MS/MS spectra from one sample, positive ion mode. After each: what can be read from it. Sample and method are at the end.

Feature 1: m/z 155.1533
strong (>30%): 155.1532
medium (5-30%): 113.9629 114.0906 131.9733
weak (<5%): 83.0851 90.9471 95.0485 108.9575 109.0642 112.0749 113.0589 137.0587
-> Low-mass fragments fit 83.0851 C6H11+. RT 2.3 min.

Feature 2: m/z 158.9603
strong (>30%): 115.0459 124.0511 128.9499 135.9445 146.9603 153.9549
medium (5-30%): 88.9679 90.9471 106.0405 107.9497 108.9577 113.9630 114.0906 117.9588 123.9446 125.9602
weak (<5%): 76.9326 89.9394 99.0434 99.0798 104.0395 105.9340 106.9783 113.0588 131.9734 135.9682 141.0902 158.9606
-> Reads as inorganic or metal-containing ion. RT 2.3 min.

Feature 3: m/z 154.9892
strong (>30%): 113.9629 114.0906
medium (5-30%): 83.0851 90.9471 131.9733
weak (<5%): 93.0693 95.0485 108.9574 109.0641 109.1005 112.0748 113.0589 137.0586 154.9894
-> Reads as iron adduct ion (FeC4H7N2O+). A better scan would help confirm this. RT 2.3 min.

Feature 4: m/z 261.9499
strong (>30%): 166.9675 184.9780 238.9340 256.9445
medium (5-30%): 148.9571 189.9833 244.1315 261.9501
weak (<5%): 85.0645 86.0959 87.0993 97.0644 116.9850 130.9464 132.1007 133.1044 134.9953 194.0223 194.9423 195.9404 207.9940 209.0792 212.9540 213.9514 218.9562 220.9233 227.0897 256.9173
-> Reads as inorganic or metal-containing ion. RT 2.4 min.

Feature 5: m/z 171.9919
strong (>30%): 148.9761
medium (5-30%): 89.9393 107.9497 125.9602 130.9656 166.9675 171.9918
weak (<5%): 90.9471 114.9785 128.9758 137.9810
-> Reads as inorganic or metal-containing ion. RT 2.4 min.

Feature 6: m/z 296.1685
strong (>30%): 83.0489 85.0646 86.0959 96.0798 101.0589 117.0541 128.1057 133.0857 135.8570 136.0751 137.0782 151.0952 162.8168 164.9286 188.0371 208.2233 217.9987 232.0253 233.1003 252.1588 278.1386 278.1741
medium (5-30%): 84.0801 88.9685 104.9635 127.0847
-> Tentative composition C12H26NO7+. The call may need more than this one scan. RT 2.4 min.

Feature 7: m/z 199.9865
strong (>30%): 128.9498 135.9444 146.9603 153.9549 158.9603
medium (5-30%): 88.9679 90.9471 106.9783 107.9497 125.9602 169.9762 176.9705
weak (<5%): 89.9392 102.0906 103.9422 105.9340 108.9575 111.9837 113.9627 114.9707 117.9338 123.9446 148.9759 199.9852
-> Reads as inorganic or metal-containing ion. RT 2.4 min.

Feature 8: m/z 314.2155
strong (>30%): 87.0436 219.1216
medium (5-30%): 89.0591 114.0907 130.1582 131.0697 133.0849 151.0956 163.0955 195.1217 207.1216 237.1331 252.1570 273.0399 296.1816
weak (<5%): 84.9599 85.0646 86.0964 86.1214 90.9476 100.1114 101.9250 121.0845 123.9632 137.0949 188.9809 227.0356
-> Tentative composition C13H32NO7+. The call may need more than this one scan. RT 2.4 min.
Candidates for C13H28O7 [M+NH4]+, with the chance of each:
- hexaethylene glycol monomethyl ether, COCCOCCOCCOCCOCCOCCO 0.18
- OCCCOCCOCCOCCOCCOCCO 0.04
- not listed 0.78
Assigned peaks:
- 87.0436: C4H7O2+
- 89.0591: C4H9O2+
- 131.0697: C6H11O3+
- 133.0849: C6H13O3+
- 151.0956: C6H15O4+
- 163.0955: C7H15O4+
- 195.1217: C8H19O5+
- 219.1216: C10H19O5+ (C3H13NO2 lost)

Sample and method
Source given for the study: environmental samples
Mass spectrometer: Q Exactive
Preparation in this study: Seawater DOM extracted by PPL solid-phase extraction; aerosol samples collected on filters; LC-MS/MS on Q Exactive; 10 uL injection for DOM.
Bloom: 1
Setting: BEAST 2018 mesocosm experiment
Material: sea spray aerosol
Project: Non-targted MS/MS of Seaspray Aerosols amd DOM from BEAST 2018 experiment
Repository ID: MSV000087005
